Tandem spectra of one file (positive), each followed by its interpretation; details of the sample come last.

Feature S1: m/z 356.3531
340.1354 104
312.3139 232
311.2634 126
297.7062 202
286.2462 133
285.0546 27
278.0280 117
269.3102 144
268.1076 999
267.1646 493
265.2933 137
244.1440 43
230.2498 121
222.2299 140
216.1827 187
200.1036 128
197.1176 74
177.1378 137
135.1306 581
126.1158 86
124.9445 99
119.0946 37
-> Composition C22H46NO2+; not identified further. Some main peaks are unassigned, so the spectrum may be mixed. RT = 12.0 min

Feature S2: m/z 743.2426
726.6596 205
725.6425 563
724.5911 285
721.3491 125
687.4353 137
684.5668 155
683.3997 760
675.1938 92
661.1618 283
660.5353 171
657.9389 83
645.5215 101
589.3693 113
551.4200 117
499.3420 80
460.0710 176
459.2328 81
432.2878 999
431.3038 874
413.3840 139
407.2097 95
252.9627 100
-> Tentative composition C33H43O19+. A better scan would help confirm this. Some main peaks are unassigned, so the spectrum may be mixed. RT = 12.1 min

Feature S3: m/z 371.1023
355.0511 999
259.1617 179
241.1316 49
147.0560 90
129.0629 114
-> Likely siloxane background ion. A better scan would help confirm this. RT = 12.1 min

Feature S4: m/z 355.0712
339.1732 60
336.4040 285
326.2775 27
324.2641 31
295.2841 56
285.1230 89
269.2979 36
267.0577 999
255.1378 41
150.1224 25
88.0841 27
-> Likely siloxane background ion. A better scan would help confirm this. RT = 12.1 min

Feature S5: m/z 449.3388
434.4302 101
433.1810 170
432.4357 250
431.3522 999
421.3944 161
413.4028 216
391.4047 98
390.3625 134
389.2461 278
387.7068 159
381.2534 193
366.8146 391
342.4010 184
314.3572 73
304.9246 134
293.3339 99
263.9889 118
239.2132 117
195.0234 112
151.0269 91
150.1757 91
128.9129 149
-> Tentative composition C26H45N2O4+. A better scan would help confirm this. Some main peaks are unassigned, so the spectrum may be mixed. RT = 12.1 min

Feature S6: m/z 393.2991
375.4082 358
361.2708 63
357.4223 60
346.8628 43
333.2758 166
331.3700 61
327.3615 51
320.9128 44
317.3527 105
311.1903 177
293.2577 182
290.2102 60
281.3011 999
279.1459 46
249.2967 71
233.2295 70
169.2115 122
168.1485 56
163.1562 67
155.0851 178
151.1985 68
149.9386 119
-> Composition C22H42NaO4+; not identified further. This ion alone may not settle the call. Some main peaks are unassigned, so the spectrum may be mixed. RT = 12.2 min

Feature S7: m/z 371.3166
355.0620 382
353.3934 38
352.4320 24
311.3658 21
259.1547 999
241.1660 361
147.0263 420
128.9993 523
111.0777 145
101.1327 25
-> Composition C22H43O4+; not identified further. A better scan would help confirm this. Some main peaks are unassigned, so the spectrum may be mixed. RT = 12.2 min

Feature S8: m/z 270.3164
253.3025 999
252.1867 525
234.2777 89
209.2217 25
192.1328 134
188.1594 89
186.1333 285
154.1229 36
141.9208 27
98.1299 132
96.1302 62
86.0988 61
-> Tentative composition C18H40N+. Some main peaks are unassigned, so the spectrum may be mixed. RT = 12.3 min

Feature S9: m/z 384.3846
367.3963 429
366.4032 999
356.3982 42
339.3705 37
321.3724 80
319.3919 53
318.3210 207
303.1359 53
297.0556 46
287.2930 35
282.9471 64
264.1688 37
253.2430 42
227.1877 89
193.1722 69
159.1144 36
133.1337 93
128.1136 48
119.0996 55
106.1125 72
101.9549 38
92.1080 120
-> Tentative composition C24H50NO2+. Some main peaks are unassigned, so the spectrum may be mixed. RT = 12.3 min

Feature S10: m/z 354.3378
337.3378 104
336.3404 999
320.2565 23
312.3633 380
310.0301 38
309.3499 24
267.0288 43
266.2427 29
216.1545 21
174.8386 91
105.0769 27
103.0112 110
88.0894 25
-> Tentative composition C22H44NO2+. A better scan would help confirm this. Some main peaks are unassigned, so the spectrum may be mixed. RT = 12.3 min

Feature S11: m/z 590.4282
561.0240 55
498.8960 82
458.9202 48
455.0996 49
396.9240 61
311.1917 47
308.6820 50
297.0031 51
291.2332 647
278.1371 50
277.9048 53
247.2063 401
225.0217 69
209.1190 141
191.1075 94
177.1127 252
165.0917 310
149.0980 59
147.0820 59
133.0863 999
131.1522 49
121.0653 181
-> Tentatively CCCCCCCCCc1ccc(OCCOCCOCCOCCOCCOCCOCCOCCO)cc1 or a related isomer (C31H56O9, [M+NH4]+). RT = 12.3 min.
Fragment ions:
  121.0653: C8H9O+
  165.0917: C10H13O2+
  191.1075: C12H15O2+
  247.2063: C17H27O+
  291.2332: C19H31O2+
Possible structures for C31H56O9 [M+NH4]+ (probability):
  CCCCCCCCCc1ccc(OCCOCCOCCOCCOCCOCCOCCOCCO)cc1: 0.33
  CCC(C)CCC(CC)c1ccc(OCCOCCOCCOCCOCCOCCOCCOCCO)cc1: 0.04
  CCCCCCC(C)(C)c1ccc(OCCOCCOCCOCCOCCOCCOCCOCCO)cc1: 0.04
  CCCCC(CCCC)c1ccc(OCCOCCOCCOCCOCCOCCOCCOCCO)cc1: 0.03
  not listed: 0.56

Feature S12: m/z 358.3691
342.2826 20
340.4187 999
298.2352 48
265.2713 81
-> Composition C22H48NO2+; not identified further. Some main peaks are unassigned, so the spectrum may be mixed. RT = 12.3 min

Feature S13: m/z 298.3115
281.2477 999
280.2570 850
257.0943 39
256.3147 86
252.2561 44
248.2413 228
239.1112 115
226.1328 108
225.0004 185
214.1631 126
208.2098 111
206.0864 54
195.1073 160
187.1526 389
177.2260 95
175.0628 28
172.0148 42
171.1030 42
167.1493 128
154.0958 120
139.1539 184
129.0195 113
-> Tentative composition C19H40NO+. Some main peaks are unassigned, so the spectrum may be mixed. RT = 12.3 min

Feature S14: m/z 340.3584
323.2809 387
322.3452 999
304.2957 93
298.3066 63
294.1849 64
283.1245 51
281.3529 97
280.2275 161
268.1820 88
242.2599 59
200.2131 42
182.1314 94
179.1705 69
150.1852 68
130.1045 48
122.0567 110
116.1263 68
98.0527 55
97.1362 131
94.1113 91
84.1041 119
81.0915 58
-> Tentative composition C22H46NO+. A better scan would help confirm this. RT = 12.4 min

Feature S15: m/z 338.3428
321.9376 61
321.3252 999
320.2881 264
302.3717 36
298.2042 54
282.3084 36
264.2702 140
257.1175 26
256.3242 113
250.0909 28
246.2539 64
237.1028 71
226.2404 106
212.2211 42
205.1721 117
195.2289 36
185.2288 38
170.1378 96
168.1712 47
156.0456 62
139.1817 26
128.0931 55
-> Composition C22H44NO+; not identified further. A better scan would help confirm this. Some main peaks are unassigned, so the spectrum may be mixed. RT = 12.4 min

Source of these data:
Organism: Homo sapiens
Mass spectrometer: LTQ Orbitrap Velos
Preparation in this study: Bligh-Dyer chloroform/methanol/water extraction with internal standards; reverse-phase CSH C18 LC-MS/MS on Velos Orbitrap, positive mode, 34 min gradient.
Treatment: viral protein orf9b plasmid
Time: 48 h
Strain: HEK293T
Material: cells
Dataset: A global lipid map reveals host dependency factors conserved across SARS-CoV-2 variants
